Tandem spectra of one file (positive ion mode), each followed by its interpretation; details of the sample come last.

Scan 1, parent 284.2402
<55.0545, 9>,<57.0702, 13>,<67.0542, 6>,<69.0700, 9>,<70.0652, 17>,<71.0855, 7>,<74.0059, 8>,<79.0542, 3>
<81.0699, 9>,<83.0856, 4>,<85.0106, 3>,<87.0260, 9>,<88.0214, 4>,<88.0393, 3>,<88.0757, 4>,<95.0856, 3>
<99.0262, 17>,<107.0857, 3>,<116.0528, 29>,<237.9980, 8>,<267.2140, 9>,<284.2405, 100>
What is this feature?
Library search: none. Tentative formulas, best first: C17H34NS+, score 0.90. If right, neutral C17H33NS, [M+H]+. Under C17H34NS+: assigned ions: 267.2140 C17H31S+, 116.0528 C5H10NS+, 107.0857 C8H11+, 99.0262 C5H7S+, 95.0856 C7H11+, 88.0214 C3H6NS+, 87.0260 C4H7S+, 85.0106 C4H5S+, 83.0856 C6H11+, 81.0699 C6H9+, 79.0542 C6H7+, 74.0059 C2H4NS+, 71.0855 C5H11+, 70.0652 C4H8N+, 69.0700 C5H9+, 67.0542 C5H7+, 57.0702 C4H9+, 55.0545 C4H7+. Mass differences fit NH3 to 267.2140. tR 221 s.

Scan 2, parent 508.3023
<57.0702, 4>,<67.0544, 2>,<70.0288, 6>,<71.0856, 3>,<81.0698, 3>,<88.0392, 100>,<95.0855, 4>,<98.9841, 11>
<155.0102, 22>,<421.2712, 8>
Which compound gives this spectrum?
Best ion formula, uncertain: C24H47NO8P+. Likely class: Glycerophospholipids. Confidence 0.81. tR 343 s.
Peak assignments: 57.0702 C4H9+; 70.0288 C3H4NO+; 88.0392 C3H6NO2+; 98.9841 H4O4P+; 155.0102 C3H8O5P+; 421.2712 C21H42O6P+

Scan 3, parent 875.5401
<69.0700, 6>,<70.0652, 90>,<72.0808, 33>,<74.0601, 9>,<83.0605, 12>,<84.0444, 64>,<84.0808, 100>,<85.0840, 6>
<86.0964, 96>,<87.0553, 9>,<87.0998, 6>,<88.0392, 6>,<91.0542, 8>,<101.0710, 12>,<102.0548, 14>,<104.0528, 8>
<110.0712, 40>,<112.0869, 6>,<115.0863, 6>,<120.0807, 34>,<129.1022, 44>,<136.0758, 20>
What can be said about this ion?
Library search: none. No formula scored well. Small ions: 136.0758 C8H10NO+, 129.1022 C6H13N2O+, 120.0807 C8H10N+, 115.0863 C5H11N2O+, 112.0869 C5H10N3+, 110.0712 C5H8N3+, 102.0548 C4H8NO2+, 101.0710 C4H9N2O+, 91.0542 C7H7+, 88.0392 C3H6NO2+, 87.0553 C3H7N2O+, 86.0964 C5H12N+, 84.0808 C5H10N+, 84.0444 C4H6NO+, 83.0605 C4H7N2+, 74.0601 C3H8NO+, 72.0808 C4H10N+, 70.0652 C4H8N+, 69.0700 C5H9+. Commonly read as 136.0758 (tyrosine immonium), 120.0807 (phenylalanine immonium), 110.0712 (histidine immonium), though other structures fit. tR 355 s.

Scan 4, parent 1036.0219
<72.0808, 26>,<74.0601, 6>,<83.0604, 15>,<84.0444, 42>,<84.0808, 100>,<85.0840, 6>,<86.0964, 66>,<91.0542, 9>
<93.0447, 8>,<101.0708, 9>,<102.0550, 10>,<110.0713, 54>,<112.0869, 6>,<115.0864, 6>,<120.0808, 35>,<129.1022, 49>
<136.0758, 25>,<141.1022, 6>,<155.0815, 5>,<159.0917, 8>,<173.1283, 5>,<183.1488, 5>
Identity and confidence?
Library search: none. No formula scored well. Small ions: 173.1283 C8H17N2O2+, 159.0917 C10H11N2+, 155.0815 C7H11N2O2+, 141.1022 C7H13N2O+, 136.0758 C8H10NO+, 129.1022 C6H13N2O+, 120.0808 C8H10N+, 115.0864 C5H11N2O+, 112.0869 C5H10N3+, 110.0713 C5H8N3+, 102.0550 C4H8NO2+, 101.0708 C4H9N2O+, 93.0447 C5H5N2+, 91.0542 C7H7+, 86.0964 C5H12N+, 84.0808 C5H10N+, 84.0444 C4H6NO+, 83.0604 C4H7N2+, 74.0601 C3H8NO+, 72.0808 C4H10N+. Commonly read as 136.0758 (tyrosine immonium), 120.0808 (phenylalanine immonium), 110.0713 (histidine immonium), though other structures fit. tR 362 s.

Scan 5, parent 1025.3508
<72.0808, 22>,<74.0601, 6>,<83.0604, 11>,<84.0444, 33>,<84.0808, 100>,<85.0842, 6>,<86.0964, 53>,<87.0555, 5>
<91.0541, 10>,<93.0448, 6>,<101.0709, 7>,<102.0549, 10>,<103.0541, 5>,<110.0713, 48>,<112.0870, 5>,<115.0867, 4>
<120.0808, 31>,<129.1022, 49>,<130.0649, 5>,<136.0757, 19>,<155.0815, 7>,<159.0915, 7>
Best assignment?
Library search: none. No formula scored well. Small ions: 159.0915 C10H11N2+, 155.0815 C7H11N2O2+, 136.0757 C8H10NO+, 130.0649 C9H8N+, 129.1022 C6H13N2O+, 120.0808 C8H10N+, 112.0870 C5H10N3+, 110.0713 C5H8N3+, 102.0549 C4H8NO2+, 101.0709 C4H9N2O+, 93.0448 C5H5N2+, 91.0541 C7H7+, 87.0555 C3H7N2O+, 86.0964 C5H12N+, 84.0808 C5H10N+, 84.0444 C4H6NO+, 83.0604 C4H7N2+, 74.0601 C3H8NO+, 72.0808 C4H10N+. Commonly read as 136.0757 (tyrosine immonium), 120.0808 (phenylalanine immonium), 110.0713 (histidine immonium), though other structures fit. tR 365 s.

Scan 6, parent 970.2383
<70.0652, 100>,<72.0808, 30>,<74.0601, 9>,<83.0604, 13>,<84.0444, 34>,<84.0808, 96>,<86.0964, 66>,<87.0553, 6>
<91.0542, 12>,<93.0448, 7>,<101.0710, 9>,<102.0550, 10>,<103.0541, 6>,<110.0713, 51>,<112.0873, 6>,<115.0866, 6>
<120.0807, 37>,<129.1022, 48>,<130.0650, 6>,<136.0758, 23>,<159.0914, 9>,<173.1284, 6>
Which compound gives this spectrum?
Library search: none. No formula scored well. Small ions: 173.1284 C8H17N2O2+, 159.0914 C10H11N2+, 136.0758 C8H10NO+, 130.0650 C9H8N+, 129.1022 C6H13N2O+, 120.0807 C8H10N+, 115.0866 C5H11N2O+, 112.0873 C5H10N3+, 110.0713 C5H8N3+, 103.0541 C8H7+, 102.0550 C4H8NO2+, 101.0710 C4H9N2O+, 93.0448 C5H5N2+, 91.0542 C7H7+, 87.0553 C3H7N2O+, 86.0964 C5H12N+, 84.0808 C5H10N+, 84.0444 C4H6NO+, 83.0604 C4H7N2+, 74.0601 C3H8NO+, 72.0808 C4H10N+, 70.0652 C4H8N+. Commonly read as 136.0758 (tyrosine immonium), 120.0807 (phenylalanine immonium), 110.0713 (histidine immonium), though other structures fit. tR 365 s.

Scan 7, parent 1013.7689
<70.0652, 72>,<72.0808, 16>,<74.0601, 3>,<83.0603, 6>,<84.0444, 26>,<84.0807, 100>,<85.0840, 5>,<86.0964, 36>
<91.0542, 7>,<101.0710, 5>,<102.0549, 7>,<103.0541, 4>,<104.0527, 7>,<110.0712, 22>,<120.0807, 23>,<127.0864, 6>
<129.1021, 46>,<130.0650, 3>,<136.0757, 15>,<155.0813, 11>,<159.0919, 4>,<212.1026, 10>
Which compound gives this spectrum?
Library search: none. No formula scored well. Small ions: 155.0813 C7H11N2O2+, 136.0757 C8H10NO+, 129.1021 C6H13N2O+, 127.0864 C6H11N2O+, 120.0807 C8H10N+, 110.0712 C5H8N3+, 102.0549 C4H8NO2+, 101.0710 C4H9N2O+, 91.0542 C7H7+, 86.0964 C5H12N+, 84.0807 C5H10N+, 84.0444 C4H6NO+, 83.0603 C4H7N2+, 72.0808 C4H10N+, 70.0652 C4H8N+. Commonly read as 120.0807 (phenylalanine immonium), 110.0712 (histidine immonium), 86.0964 (leucine or isoleucine immonium), though other structures fit. tR 366 s.

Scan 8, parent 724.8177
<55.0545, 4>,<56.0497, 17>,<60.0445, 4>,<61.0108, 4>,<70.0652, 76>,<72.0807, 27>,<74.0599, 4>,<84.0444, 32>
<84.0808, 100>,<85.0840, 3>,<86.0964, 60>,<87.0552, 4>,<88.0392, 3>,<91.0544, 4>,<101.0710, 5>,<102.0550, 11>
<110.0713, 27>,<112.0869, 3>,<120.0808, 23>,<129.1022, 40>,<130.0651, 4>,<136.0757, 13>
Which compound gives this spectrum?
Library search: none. No formula scored well. Small ions: 136.0757 C8H10NO+, 129.1022 C6H13N2O+, 120.0808 C8H10N+, 110.0713 C5H8N3+, 102.0550 C4H8NO2+, 86.0964 C5H12N+, 84.0808 C5H10N+, 84.0444 C4H6NO+, 72.0807 C4H10N+, 70.0652 C4H8N+, 56.0497 C3H6N+. Commonly read as 120.0808 (phenylalanine immonium), 110.0713 (histidine immonium), 86.0964 (leucine or isoleucine immonium), though other structures fit. tR 374 s.

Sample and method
Organism or sample type: Mus musculus
MS platform: Q Exactive
Preparation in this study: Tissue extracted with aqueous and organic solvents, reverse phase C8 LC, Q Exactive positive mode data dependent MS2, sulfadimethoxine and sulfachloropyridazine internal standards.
Sample metadata: time: 12 days post infection; setting: jejunum; distance from anus: 25 cm; method: C8 reverse phase, positive mode, Q Exactive ddMS2; material: small intestine tissue; health: Chagas disease; treatment: Trypanosoma cruzi infection
Data set: Mice GIMap Small-Intestine Positive
Accession: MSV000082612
